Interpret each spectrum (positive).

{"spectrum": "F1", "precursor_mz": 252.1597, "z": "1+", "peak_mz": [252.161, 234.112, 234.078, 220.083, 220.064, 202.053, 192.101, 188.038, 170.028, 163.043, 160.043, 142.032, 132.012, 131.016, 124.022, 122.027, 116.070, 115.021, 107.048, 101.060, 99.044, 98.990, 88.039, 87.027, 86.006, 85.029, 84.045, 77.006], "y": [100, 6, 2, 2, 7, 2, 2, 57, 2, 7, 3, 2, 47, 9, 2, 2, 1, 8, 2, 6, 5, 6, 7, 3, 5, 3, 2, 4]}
Best ion formula, uncertain: C14H22NO3+. A better scan would help confirm this. Elutes at 1.3 min.

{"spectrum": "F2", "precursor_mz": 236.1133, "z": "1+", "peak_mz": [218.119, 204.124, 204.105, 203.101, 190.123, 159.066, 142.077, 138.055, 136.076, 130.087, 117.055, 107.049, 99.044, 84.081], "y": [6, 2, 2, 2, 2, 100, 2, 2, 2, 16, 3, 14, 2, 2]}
[M+NH4]+ of C9H14O6, probably triacetin, CC(=O)OCC(COC(C)=O)OC(C)=O. Elutes at 1.3 min.
Peaks:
159.066 C7H11O4+
107.049 C7H7O+
Candidates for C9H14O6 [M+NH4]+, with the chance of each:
triacetin, CC(=O)OCC(COC(C)=O)OC(C)=O, p=0.86
1,1-diacetyloxypropan-2-yl acetate, CC(=O)OC(C)C(OC(C)=O)OC(C)=O, p=0.04
none of these, p=0.10

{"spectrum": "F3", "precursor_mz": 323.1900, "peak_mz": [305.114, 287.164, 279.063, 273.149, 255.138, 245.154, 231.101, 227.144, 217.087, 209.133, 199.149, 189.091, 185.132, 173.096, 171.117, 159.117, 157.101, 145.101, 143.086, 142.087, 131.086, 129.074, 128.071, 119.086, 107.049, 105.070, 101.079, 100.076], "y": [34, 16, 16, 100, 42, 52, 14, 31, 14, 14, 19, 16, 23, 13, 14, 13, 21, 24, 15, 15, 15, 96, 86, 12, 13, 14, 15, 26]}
By mass alone: 171.117 C13H15+, 159.117 C12H15+, 157.101 C12H13+, 145.101 C11H13+, 143.086 C11H11+, 131.086 C10H11+, 119.086 C9H11+, 107.049 C7H7O+, 105.070 C8H9+, 100.076 C5H10NO+. No formula scored well. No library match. Elutes at 1.5 min.

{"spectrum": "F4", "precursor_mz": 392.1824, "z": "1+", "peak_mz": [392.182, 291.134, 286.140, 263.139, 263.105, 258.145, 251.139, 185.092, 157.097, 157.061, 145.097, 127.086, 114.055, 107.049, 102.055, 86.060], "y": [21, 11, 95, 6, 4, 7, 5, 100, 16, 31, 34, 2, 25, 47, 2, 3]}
Formula candidates: C19H26N3O6+ (score 0.81, explains 100%). If right, neutral C19H25N3O6, [M+H]+. Under C19H26N3O6+: main product ions: 291.134 C15H19N2O4+, 286.140 C12H20N3O5+, 263.139 C14H19N2O3+, 258.145 C11H20N3O4+, 251.139 C13H19N2O3+, 185.092 C8H13N2O3+, 157.097 C7H13N2O2+, 157.061 C6H9N2O3+, 145.097 C6H13N2O2+, 114.055 C5H8NO2+, 107.049 C7H7O+. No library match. Elutes at 1.4 min.

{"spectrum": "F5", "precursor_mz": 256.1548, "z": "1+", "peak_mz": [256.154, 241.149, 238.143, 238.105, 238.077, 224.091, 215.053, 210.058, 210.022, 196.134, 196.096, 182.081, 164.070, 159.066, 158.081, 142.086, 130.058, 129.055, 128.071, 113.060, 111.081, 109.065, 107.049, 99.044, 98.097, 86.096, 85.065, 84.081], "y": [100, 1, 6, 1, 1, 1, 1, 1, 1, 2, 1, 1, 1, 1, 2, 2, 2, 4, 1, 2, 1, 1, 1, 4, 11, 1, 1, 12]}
Best ion formula, uncertain: C13H22NO4+. Elutes at 1.4 min.
Peaks:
256.154 C13H22NO4+ precursor
196.134 C11H18NO2+
182.081 C9H12NO3+
159.066 C7H11O4+
158.081 C7H12NO3+
142.086 C7H12NO2+
129.055 C6H9O3+
128.071 C6H10NO2+
113.060 C6H9O2+
111.081 C7H11O+
109.065 C7H9O+
107.049 C7H7O+
99.044 C5H7O2+
98.097 C6H12N+
86.096 C5H12N+
85.065 C5H9O+
84.081 C5H10N+

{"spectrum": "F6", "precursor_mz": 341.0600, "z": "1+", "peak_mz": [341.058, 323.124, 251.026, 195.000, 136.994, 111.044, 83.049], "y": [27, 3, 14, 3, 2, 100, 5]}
By mass alone: 111.044 C6H7O2+, 83.049 C5H7O+. No formula scored well. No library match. Elutes at 1.4 min.

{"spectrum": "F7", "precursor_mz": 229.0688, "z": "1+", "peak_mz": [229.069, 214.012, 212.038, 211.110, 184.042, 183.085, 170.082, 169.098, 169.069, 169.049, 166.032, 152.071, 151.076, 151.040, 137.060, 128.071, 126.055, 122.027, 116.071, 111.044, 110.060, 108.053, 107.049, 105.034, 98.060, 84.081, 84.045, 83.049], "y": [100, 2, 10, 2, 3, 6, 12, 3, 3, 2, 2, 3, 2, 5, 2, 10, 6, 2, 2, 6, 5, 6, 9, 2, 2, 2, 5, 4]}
By mass alone: 152.071 C8H10NO2+, 126.055 C6H8NO2+, 110.060 C6H8NO+, 98.060 C5H8NO+, 84.045 C4H6NO+, 83.049 C5H7O+. Possible markers: 84.045 (glutamate or glutamine fragment). No formula scored well. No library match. Elutes at 1.6 min.

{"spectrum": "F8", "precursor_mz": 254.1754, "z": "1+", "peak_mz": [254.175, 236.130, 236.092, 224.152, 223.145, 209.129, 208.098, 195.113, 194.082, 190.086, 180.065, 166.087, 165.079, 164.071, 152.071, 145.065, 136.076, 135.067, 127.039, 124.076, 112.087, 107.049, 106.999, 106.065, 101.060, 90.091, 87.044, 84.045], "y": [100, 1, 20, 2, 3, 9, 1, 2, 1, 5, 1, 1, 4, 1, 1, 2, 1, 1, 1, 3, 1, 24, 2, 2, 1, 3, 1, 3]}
Best ion formula, uncertain: C14H24NO3+. A better scan would help confirm this. Elutes at 1.6 min.

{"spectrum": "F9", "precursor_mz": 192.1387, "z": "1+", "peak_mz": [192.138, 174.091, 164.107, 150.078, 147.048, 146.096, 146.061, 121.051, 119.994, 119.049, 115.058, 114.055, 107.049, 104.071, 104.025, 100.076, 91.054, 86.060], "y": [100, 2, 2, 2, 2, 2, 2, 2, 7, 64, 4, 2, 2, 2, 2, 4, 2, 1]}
Ion formula C12H18NO+; adduct and structure open. Likely class: Benzene and substituted derivatives. A better scan would help confirm this. Elutes at 1.2 min.
Peaks:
192.138 C12H18NO+ precursor
119.049 C8H7O+
100.076 C5H10NO+

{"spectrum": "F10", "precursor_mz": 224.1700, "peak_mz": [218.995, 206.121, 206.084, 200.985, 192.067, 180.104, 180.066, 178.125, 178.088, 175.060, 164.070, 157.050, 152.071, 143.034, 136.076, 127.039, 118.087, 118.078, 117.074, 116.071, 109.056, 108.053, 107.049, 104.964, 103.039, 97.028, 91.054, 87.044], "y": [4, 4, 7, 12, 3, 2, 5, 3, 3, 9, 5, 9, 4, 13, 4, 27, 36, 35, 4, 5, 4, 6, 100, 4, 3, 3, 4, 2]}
No formula scored well. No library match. Elutes at 1.3 min.

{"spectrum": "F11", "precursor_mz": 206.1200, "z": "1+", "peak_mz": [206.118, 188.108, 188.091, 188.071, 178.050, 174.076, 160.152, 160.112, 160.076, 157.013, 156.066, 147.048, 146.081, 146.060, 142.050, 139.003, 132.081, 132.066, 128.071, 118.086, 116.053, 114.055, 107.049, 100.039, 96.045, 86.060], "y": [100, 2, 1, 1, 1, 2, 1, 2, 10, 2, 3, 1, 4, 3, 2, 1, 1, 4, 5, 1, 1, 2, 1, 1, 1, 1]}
Ion C12H16NO2+, likely [M+H]+ of C12H15NO2; structure open. Elutes at 1.4 min.
Peaks:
206.118 C12H16NO2+ precursor
188.108 C12H14NO+
160.112 C11H14N+
160.076 C10H10NO+
146.060 C9H8NO+
132.081 C9H10N+
128.071 C6H10NO2+
118.086 C5H12NO2+
114.055 C5H8NO2+
107.049 C7H7O+
100.039 C4H6NO2+
96.045 C5H6NO+
86.060 C4H8NO+

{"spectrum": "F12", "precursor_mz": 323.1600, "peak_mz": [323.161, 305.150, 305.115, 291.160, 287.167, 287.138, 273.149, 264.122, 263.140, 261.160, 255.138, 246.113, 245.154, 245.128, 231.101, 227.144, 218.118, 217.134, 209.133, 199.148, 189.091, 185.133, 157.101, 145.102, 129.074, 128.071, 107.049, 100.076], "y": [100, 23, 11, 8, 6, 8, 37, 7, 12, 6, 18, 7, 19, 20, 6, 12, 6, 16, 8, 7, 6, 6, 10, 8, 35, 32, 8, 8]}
Likely calcium adduct ion: CaC16H29NOS+. Elutes at 1.3 min.

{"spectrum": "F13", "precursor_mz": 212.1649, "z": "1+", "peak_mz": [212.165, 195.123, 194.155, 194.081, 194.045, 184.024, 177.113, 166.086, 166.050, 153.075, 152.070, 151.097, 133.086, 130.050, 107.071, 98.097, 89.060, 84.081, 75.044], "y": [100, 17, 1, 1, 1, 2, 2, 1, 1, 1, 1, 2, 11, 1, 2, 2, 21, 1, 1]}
Best ion formula, uncertain: C12H22NO2+. Elutes at 1.6 min.

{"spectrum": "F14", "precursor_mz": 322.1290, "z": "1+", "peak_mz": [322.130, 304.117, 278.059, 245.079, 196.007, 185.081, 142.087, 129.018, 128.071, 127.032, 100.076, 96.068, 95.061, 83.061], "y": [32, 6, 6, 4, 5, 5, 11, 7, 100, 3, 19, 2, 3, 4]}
Best ion formula, uncertain: C16H20NO6+. Elutes at 1.5 min.
Peaks:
322.130 C16H20NO6+ precursor
304.117 C16H18NO5+
185.081 C9H13O4+
142.087 C7H12NO2+
129.018 C5H5O4+
128.071 C6H10NO2+
100.076 C5H10NO+

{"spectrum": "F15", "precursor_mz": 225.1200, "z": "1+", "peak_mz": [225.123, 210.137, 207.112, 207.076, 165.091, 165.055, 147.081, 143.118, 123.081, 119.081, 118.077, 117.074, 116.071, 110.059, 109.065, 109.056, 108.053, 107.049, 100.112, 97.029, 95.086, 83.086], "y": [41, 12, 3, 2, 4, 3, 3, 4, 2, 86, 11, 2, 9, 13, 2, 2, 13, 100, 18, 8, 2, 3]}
By mass alone: 116.071 C5H10NO2+, 100.112 C6H14N+. No formula scored well. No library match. Elutes at 1.2 min.

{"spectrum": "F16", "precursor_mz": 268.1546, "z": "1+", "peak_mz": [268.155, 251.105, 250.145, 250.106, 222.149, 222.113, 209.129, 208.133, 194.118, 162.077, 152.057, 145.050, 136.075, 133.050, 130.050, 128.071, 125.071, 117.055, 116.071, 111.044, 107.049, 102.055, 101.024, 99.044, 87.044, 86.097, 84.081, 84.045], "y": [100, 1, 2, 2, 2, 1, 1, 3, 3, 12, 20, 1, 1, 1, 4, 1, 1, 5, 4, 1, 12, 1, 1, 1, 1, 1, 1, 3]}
Ion formula C14H22NO4+; adduct and structure open. Elutes at 1.6 min.
Peaks:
268.155 C14H22NO4+ precursor
250.145 C14H20NO3+
222.149 C13H20NO2+
222.113 C12H16NO3+
208.133 C12H18NO2+
194.118 C11H16NO2+
162.077 C6H12NO4+
130.050 C5H8NO3+
128.071 C6H10NO2+
117.055 C5H9O3+
116.071 C5H10NO2+
107.049 C7H7O+
101.024 C4H5O3+
84.081 C5H10N+
84.045 C4H6NO+

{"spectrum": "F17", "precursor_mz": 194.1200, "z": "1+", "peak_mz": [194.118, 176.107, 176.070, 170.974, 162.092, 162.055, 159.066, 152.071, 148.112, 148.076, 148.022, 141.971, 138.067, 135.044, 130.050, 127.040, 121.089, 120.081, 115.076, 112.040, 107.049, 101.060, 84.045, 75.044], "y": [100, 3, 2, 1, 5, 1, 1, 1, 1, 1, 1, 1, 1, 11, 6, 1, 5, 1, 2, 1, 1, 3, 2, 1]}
Ion C11H16NO2+, likely [M+H]+ of C11H15NO2; structure open. Elutes at 1.4 min.
Peaks:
194.118 C11H16NO2+ precursor
176.107 C11H14NO+
162.092 C10H12NO+
152.071 C8H10NO2+
148.112 C10H14N+
148.076 C9H10NO+
135.044 C8H7O2+
121.089 C8H11N+•
120.081 C8H10N+
115.076 C6H11O2+
112.040 C5H6NO2+
107.049 C7H7O+
101.060 C5H9O2+
84.045 C4H6NO+
75.044 C3H7O2+

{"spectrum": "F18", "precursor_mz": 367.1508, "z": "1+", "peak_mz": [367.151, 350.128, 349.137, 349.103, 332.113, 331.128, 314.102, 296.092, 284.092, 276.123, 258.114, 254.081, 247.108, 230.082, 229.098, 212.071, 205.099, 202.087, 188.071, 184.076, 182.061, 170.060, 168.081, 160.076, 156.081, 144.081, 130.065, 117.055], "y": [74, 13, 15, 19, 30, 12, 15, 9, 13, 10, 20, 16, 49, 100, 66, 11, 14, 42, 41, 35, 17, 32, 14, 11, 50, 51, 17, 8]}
Neutral losses: H2O + NH3 to 332.113, C6H10O5 to 205.099. Formula candidates: C17H23N2O7+ (score 0.78, explains 86%). If right, neutral C17H22N2O7, [M+H]+. Under C17H23N2O7+: fragment formulas: 332.113 C17H18NO6+, 314.102 C17H16NO5+, 296.092 C17H14NO4+, 284.092 C16H14NO4+, 276.123 C15H18NO4+, 258.114 C15H16NO3+, 254.081 C15H12NO3+, 247.108 C13H15N2O3+, 230.082 C13H12NO3+, 229.098 C13H13N2O2+, 202.087 C12H12NO2+, 188.071 C11H10NO2+, 184.076 C12H10NO+, 182.061 C12H8NO+, 170.060 C11H8NO+, 168.081 C12H10N+, 160.076 C10H10NO+, 156.081 C11H10N+, 144.081 C10H10N+, 130.065 C9H8N+, 117.055 C5H9O3+. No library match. Elutes at 1.4 min.

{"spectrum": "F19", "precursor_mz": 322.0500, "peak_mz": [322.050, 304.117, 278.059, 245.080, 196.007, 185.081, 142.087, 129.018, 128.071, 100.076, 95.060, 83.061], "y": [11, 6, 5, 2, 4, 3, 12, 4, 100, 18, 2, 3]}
Formula candidates: C13H12N3O5S+ (score 0.53, explains 85%). If right, neutral C13H11N3O5S, [M+H]+. Under C13H12N3O5S+: fragments: 278.059 C12H12N3O3S+, 196.007 C8H6NO3S+. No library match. Elutes at 1.5 min.

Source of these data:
Source given for the study: environmental samples
Acquired on: Q Exactive
Extract: solid-phase extraction (PPL)
Setting: coral reef, Moorea
Material: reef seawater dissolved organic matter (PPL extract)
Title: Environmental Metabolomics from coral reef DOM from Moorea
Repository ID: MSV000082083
